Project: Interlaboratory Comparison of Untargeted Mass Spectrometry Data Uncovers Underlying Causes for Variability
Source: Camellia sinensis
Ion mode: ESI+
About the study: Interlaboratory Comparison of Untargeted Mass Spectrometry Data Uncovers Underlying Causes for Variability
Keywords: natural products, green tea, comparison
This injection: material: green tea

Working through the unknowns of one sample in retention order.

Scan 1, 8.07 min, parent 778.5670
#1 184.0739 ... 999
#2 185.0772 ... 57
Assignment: C41H81NO10P+; most likely C41H80NO10P as [M+H]+. No structure assigned. Class: Glycerophospholipids. A better scan would help confirm this. (p = 0.76)

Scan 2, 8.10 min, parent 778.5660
#1 184.0737 ... 999 C5H15NO4P+
#2 185.0765 ... 65
Assignment: C41H81NO10P+; most likely C41H80NO10P as [M+H]+. No structure assigned. Class: Glycerophospholipids. A better scan would help confirm this. (p = 0.75)

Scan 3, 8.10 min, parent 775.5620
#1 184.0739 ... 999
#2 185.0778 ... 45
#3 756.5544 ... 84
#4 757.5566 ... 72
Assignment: Tentative composition C41H80N2O9P+. (p = 0.79)

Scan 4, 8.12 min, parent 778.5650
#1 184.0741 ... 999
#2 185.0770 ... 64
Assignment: C41H81NO10P+; most likely C41H80NO10P as [M+H]+. No structure assigned. Class: Glycerophospholipids. A better scan would help confirm this. (p = 0.76)

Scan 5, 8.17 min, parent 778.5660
#1 184.0737 ... 999 C5H15NO4P+
#2 185.0765 ... 59
Assignment: C41H81NO10P+; most likely C41H80NO10P as [M+H]+. No structure assigned. Class: Glycerophospholipids. (p = 0.82)

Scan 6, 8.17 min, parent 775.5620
#1 184.0739 ... 999
#2 185.0779 ... 37
#3 756.5555 ... 83
#4 757.5559 ... 64 C41H78N2O8P+
#5 758.5661 ... 25
Assignment: Tentative composition C41H80N2O9P+. (p = 0.79)

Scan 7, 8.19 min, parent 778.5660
#1 184.0738 ... 999 C5H15NO4P+
#2 185.0770 ... 54
Assignment: C41H81NO10P+; most likely C41H80NO10P as [M+H]+. No structure assigned. Class: Glycerophospholipids. A better scan would help confirm this. (p = 0.76)

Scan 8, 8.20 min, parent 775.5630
#1 184.0741 ... 999
#2 185.0768 ... 40
#3 756.5535 ... 76
#4 757.5552 ... 72 C41H78N2O8P+
#5 758.5587 ... 23
Assignment: Tentative composition C41H80N2O9P+. A better scan would help confirm this. (p = 0.75)

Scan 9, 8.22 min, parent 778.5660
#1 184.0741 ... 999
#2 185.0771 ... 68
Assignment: C41H81NO10P+; most likely C41H80NO10P as [M+H]+. No structure assigned. Class: Glycerophospholipids. A better scan would help confirm this. (p = 0.76)

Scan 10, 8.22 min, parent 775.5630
#1 184.0739 ... 999
#2 185.0792 ... 40
#3 756.5514 ... 83
#4 757.5558 ... 62 C41H78N2O8P+
#5 758.5677 ... 27
Assignment: Tentative composition C41H80N2O9P+. A better scan would help confirm this. (p = 0.72)

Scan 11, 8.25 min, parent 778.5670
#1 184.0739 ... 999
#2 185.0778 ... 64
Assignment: C41H81NO10P+; most likely C41H80NO10P as [M+H]+. No structure assigned. Class: Glycerophospholipids. A better scan would help confirm this. (p = 0.73)

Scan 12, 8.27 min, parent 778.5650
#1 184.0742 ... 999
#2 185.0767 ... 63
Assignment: C41H81NO10P+; most likely C41H80NO10P as [M+H]+. No structure assigned. Class: Glycerophospholipids. A better scan would help confirm this. (p = 0.76)

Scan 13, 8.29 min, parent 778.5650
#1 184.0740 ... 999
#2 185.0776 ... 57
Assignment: C41H81NO10P+; most likely C41H80NO10P as [M+H]+. No structure assigned. Class: Glycerophospholipids. A better scan would help confirm this. (p = 0.73)

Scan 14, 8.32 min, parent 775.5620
#1 184.0739 ... 999
#2 185.0771 ... 41
#3 756.5529 ... 79
#4 757.5552 ... 62 C41H78N2O8P+
#5 758.5652 ... 27
Assignment: Tentative composition C41H80N2O9P+. A better scan would help confirm this. (p = 0.73)

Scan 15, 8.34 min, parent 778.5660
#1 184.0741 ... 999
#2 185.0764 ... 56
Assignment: C41H81NO10P+; most likely C41H80NO10P as [M+H]+. No structure assigned. Class: Glycerophospholipids. A better scan would help confirm this. (p = 0.73)
